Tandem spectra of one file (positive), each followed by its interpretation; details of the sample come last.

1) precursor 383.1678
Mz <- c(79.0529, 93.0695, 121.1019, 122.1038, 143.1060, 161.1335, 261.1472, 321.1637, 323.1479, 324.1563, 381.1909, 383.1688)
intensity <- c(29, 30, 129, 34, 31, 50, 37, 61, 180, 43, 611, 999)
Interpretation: Ion formula probably C17H28NaO8+. This scan alone may not settle the call. Observed at 4.7 min.

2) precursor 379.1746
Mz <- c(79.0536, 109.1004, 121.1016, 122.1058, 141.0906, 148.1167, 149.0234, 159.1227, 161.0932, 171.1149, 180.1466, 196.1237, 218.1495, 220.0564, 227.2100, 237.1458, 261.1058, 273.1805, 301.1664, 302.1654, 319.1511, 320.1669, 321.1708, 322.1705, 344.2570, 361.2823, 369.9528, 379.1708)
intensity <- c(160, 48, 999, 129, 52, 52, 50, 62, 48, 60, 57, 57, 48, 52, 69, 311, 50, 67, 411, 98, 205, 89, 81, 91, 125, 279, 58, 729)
ann <- c("C6H7+", "C8H13+", "C9H13+", NA, "C8H13O2+", NA, "C8H5O3+", NA, "C9H14NaO+", NA, NA, NA, NA, NA, NA, "C12H22NaO3+", NA, "C16H26NaO2+", NA, NA, "C16H24NaO5+ (C2H4O2 lost)", NA, "C18H25O5+ (H3NaO2 lost)", NA, NA, NA, NA, "C18H28NaO7+ precursor")
Interpretation: Ion formula probably C18H28NaO7+. This scan alone may not settle the call. Observed at 4.7 min.

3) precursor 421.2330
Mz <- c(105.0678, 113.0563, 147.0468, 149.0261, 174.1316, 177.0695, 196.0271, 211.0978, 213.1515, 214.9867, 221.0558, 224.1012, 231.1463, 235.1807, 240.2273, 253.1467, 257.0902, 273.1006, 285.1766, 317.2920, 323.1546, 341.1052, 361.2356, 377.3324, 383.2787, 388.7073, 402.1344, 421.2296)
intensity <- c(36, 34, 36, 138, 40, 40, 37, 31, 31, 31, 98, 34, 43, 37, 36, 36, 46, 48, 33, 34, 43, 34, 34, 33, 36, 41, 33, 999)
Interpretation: Ion formula probably C18H39NaO7P+. This scan alone may not settle the call. Observed at 4.7 min.

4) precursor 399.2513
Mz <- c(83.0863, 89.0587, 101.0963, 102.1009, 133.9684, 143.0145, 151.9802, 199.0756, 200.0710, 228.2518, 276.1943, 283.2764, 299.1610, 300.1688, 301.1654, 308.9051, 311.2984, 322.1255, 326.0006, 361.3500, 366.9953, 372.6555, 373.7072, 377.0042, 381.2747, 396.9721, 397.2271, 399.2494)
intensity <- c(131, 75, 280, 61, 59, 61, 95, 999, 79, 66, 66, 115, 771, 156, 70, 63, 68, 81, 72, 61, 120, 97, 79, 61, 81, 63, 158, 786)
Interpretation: Ion formula probably C18H40O7P+. Observed at 4.7 min.

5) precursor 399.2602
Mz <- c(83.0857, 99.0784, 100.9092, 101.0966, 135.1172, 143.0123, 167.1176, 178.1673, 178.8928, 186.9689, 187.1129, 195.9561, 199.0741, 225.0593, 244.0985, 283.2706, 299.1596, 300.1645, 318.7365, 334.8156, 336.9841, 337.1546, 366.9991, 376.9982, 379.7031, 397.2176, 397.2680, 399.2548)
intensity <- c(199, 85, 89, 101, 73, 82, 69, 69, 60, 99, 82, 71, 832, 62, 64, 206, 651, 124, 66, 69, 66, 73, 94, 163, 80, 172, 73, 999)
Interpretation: Fragments with one fitting formula: 135.1172 C10H15+, 101.0966 C6H13O+, 83.0857 C6H11+. No confident formula. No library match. Observed at 4.8 min.

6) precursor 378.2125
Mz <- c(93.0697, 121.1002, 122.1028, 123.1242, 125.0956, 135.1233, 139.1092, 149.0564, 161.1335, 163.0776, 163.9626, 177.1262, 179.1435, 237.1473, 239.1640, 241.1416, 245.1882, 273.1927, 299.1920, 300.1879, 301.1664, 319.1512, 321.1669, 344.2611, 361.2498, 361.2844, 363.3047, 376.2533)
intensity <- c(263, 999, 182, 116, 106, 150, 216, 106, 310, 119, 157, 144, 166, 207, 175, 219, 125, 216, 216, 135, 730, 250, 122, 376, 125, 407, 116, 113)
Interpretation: Ion formula C17H32NO8+; adduct and structure open. This scan alone may not settle the call. Observed at 4.7 min.

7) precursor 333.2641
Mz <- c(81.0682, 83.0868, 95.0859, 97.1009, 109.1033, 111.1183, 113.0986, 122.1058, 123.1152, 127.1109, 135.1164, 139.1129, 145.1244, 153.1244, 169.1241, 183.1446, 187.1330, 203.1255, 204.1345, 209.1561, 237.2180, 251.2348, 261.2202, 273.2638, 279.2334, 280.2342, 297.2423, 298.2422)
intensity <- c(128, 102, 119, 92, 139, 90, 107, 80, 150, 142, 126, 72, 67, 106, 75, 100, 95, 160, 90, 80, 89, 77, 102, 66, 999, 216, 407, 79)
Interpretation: Ion formula C18H37O5+; adduct and structure open. This scan alone may not settle the call. Observed at 4.8 min.

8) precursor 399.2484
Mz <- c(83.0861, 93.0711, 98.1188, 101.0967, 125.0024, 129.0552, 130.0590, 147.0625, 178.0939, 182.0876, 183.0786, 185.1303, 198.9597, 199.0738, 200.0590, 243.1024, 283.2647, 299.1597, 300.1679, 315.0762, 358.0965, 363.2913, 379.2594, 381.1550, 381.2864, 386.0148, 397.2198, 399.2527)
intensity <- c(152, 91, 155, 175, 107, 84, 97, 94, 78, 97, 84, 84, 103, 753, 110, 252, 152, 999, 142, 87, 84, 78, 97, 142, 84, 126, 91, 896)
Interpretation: Tentatively Tri(butoxyethyl)phosphate, CCCCOCCOP(=O)(OCCOCCCC)OCCOCCCC or a related isomer (C18H39O7P, [M+H]+). Observed at 4.7 min.

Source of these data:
Source: Homo sapiens
Instrument: maXis
Study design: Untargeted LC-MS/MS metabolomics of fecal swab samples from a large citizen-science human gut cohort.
Material: feces
Extract: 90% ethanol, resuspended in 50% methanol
Clinical group: unhealthy (not otherwise specified)
Title: AmericanGut3K dataset
Tags: Fecal
Accession: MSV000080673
